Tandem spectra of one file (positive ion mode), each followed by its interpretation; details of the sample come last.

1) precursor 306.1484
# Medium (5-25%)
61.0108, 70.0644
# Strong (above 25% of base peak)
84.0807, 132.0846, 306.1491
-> Candidate ion formulas, none certain: C12H24N3O4S+ (score 0.83, explains 60%). If right, neutral C12H23N3O4S, [M+H]+. Under C12H24N3O4S+: main product ions: 132.0846 C6H14NS+, 84.0807 C5H10N+, 70.0644 C4H8N+, 61.0108 C2H5S+.

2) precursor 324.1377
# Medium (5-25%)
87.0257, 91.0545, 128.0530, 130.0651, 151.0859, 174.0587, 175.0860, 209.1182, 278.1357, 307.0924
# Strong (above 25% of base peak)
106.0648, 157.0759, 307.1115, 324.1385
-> Tentatively CC1(C)SC(CNC(=O)C(N)c2ccccc2)NC1C(=O)O (C15H21N3O3S, [M+H]+). Estimated probability 0.68.
Peak assignments: 87.0257 C4H7S+ | 91.0545 C7H7+ | 106.0648 C7H8N+ | 128.0530 C6H10NS+ | 130.0651 C9H8N+ | 151.0859 C8H11N2O+ | 157.0759 C10H9N2+ | 174.0587 C7H12NO2S+ | 175.0860 C10H11N2O+ | 209.1182 C12H17O3+ | 307.1115 C15H19N2O3S+ | 324.1385 precursor
Possible structures for C15H21N3O3S [M+H]+ (probability): CC1(C)SC(CNC(=O)C(N)c2ccccc2)NC1C(=O)O: 0.68 | not listed: 0.32

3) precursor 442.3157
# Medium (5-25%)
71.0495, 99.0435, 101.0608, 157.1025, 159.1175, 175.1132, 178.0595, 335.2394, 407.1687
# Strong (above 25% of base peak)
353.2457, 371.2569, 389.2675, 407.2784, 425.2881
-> Tentative composition C24H44NO6+.

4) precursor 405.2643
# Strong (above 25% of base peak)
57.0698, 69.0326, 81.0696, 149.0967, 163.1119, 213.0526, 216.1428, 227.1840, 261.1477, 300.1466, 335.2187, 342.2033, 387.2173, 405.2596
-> Fragments with one fitting formula: 163.1119 C11H15O+, 81.0696 C6H9+, 57.0698 C4H9+.

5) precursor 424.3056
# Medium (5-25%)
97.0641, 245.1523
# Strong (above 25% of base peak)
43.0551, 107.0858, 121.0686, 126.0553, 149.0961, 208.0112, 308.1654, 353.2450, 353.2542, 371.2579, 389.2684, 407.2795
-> Composition C24H42NO5+; not identified further.

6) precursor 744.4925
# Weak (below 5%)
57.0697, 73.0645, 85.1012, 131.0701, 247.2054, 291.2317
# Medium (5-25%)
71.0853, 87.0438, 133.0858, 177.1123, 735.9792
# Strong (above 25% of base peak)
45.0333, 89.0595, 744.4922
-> Fragments with one fitting formula: 133.0858 C6H13O3+, 131.0701 C6H11O3+, 89.0595 C4H9O2+, 87.0438 C4H7O2+, 85.1012 C6H13+, 73.0645 C4H9O+, 71.0853 C5H11+, 57.0697 C4H9+, 45.0333 C2H5O+. Often a marker: 133.0858 (polyethylene glycol unit), 89.0595 (polyethylene glycol unit); isomers are possible.

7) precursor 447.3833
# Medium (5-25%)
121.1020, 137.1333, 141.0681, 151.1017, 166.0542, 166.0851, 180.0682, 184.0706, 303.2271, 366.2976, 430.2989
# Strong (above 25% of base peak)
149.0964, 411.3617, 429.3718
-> C29H51O3+; most likely C29H50O3 as [M+H]+. No structure assigned. Estimated probability 0.79.
Peak assignments: 121.1020 C9H13+ | 137.1333 C10H17+ | 149.0964 C10H13O+ | 411.3617 C29H47O+ | 429.3718 C29H49O2+

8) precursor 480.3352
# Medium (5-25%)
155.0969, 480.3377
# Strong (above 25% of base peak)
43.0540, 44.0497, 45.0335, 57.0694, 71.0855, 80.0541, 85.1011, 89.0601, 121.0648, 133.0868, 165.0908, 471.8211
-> Fragments with one fitting formula: 121.0648 C8H9O+, 89.0601 C4H9O2+, 85.1011 C6H13+, 71.0855 C5H11+, 45.0335 C2H5O+, 44.0497 C2H6N+, 43.0540 C3H7+. Often a marker: 89.0601 (polyethylene glycol unit); isomers are possible.
